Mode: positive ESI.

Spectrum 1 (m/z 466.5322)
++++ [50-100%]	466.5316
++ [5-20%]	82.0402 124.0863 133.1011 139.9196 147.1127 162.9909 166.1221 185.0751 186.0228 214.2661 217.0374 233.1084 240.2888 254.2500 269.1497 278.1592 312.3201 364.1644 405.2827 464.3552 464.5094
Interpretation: Ion formula probably C32H68N+. This scan alone may not settle the call. tR 10.4 min.

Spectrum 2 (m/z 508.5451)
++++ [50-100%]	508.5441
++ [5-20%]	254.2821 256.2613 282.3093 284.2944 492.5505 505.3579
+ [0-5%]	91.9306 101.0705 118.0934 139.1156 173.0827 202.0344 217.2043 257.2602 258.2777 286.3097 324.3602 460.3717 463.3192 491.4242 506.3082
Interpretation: Ion formula probably C34H70NO+. tR 10.4 min.

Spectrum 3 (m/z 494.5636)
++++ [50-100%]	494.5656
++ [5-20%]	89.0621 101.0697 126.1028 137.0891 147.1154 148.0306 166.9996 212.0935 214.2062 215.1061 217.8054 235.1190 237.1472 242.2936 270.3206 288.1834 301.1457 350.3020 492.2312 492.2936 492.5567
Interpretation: Ion formula probably C34H72N+. This scan alone may not settle the call. tR 9.9 min.

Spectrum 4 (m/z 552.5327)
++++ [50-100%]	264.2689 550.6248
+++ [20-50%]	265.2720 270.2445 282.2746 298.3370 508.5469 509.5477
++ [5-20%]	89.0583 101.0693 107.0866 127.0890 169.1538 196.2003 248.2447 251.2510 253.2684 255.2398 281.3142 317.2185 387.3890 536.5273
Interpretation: Tentatively the lipid Cer 35:1;O2 (C35H69NO3, [M+H]+). Much of the strong signal is not assigned to this ion. tR 10.7 min.

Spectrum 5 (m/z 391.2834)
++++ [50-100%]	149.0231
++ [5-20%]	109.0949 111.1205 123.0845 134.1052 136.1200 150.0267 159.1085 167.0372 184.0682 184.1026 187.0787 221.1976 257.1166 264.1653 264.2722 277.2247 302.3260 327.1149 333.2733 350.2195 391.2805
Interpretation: Ion formula probably C24H39O4+. Much of the strong signal is not assigned to this ion. tR 10.0 min.

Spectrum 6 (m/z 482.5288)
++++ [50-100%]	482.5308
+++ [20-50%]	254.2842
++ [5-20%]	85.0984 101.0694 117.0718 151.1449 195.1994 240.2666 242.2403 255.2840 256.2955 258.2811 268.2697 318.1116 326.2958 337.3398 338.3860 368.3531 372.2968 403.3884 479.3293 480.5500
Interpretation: Ion formula probably C32H68NO+. This scan alone may not settle the call. tR 10.9 min.

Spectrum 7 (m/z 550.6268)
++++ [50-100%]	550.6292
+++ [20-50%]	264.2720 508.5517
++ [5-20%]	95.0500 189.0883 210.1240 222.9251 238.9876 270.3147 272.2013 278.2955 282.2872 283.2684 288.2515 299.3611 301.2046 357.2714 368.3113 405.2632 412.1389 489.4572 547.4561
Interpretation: Ion formula probably C38H80N+. This scan alone may not settle the call. tR 10.8 min.

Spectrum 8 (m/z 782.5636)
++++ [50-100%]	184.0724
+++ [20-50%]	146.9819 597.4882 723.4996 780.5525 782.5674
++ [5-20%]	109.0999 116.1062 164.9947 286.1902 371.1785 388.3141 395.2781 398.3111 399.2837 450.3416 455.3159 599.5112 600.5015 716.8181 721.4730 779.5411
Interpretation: Likely formula C44H80NO8P ([M+H]+, ion C44H81NO8P+). This scan alone may not settle the call. Confidence 0.80. tR 10.5 min.
Peak assignments: 109.0999 C8H13+ | 116.1062 C6H14NO+ | 164.9947 C4H6O5P+ | 184.0724 C5H15NO4P+ | 286.1902 C19H26O2+• | 395.2781 C23H39O5+ | 723.4996 C41H72O8P+ (C3H9N lost) | 782.5674 precursor

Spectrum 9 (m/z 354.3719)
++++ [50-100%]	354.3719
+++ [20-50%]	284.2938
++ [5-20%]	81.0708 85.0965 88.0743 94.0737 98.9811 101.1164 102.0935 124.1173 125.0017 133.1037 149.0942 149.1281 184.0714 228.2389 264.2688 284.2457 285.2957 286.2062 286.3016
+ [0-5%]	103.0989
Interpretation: Likely formula C23H47NO ([M+H]+, ion C23H48NO+). tR 10.4 min.

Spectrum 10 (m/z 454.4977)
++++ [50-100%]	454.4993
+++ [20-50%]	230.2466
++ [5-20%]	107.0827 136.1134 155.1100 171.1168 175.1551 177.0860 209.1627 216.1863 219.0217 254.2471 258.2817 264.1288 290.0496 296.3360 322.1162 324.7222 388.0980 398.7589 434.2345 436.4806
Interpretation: Ion formula probably C30H64NO+. Much of the strong signal is not assigned to this ion. tR 10.9 min.

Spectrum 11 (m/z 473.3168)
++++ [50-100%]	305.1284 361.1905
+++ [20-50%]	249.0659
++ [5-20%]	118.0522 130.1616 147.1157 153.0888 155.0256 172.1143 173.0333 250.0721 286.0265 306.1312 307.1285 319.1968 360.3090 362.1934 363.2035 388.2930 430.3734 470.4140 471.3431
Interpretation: Ion formula probably C29H46O3P+. This scan alone may not settle the call. Confidence 0.73. tR 10.0 min.
Peak assignments: 147.1157 C11H15+ | 249.0659 C13H14O3P+ | 305.1284 C17H22O3P+ (C12H24 lost) | 361.1905 C21H30O3P+ (C8H16 lost)
Candidates for C29H45O3P [M+H]+, with the chance of each: CC(C)(C)c1ccc(OP(C)(=O)Oc2ccc(C(C)(C)C)cc2C(C)(C)C)c(C(C)(C)C)c1, p=16% | bis(2,4-ditert-butylphenyl) methyl phosphite, COP(Oc1ccc(C(C)(C)C)cc1C(C)(C)C)Oc1ccc(C(C)(C)C)cc1C(C)(C)C, p=9% | Cc1cc(C(C)(C)C)c(OP(O)Oc2ccc(C(C)(C)C)cc2C(C)(C)C)c(C(C)(C)C)c1, p=7% | other, p=68%

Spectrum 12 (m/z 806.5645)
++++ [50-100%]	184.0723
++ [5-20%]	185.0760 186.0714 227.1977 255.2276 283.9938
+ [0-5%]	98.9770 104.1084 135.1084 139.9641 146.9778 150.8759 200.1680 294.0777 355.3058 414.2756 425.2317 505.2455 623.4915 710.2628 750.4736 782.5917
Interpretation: Likely the lipid PC 38:6 (C46H80NO8P, [M+H]+). Confidence 0.74. tR 10.0 min.
Peak assignments: 184.0723 C5H15NO4P+ | 283.9938 C10H7NO7P+

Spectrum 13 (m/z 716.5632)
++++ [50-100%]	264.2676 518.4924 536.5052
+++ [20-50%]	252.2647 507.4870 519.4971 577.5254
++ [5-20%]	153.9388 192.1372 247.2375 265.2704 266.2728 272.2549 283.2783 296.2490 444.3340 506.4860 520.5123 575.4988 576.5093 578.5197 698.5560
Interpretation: Likely the lipid HexCer 34:1;O3 (C40H77NO9, [M+H]+). Confidence 0.74. tR 10.9 min.
Peak assignments: 192.1372 C12H18NO+ | 264.2676 C18H34N+ | 444.3340 C24H46NO6+ | 518.4924 C34H64NO2+ (C6H14O7 lost) | 536.5052 C34H66NO3+ (C6H12O6 lost) | 575.4988 C37H67O4+ (C3H11NO5 lost) | 698.5560 C40H76NO8+ (H2O lost)

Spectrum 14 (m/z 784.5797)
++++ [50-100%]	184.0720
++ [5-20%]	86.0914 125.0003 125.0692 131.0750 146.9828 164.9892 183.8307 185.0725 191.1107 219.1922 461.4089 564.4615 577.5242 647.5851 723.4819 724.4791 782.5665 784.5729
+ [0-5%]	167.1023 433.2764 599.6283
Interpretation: Likely formula C44H82NO8P ([M+H]+, ion C44H83NO8P+). Class: Glycerophospholipids. Confidence 0.74. tR 10.4 min.
Peak assignments: 125.0003 C2H6O4P+ | 146.9828 C4H4O4P+ | 184.0720 C5H15NO4P+ | 461.4089 C27H58O3P+ | 564.4615 C34H62NO5+

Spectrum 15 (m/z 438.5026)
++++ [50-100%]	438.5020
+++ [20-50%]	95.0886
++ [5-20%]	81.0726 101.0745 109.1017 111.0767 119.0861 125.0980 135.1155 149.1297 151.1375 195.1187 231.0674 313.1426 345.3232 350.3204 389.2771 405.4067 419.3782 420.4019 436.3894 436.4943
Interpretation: Ion formula probably C30H64N+. This scan alone may not settle the call. tR 10.4 min.

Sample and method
Organism or sample type: Pseudomonas aeruginosa
Mass spectrometer: maXis
This injection: strain: PACF09; treatment: bicarbonate
Data set: Bicarbonate and Pseudomonas 3D
Keywords: 3D Microbial culture
Repository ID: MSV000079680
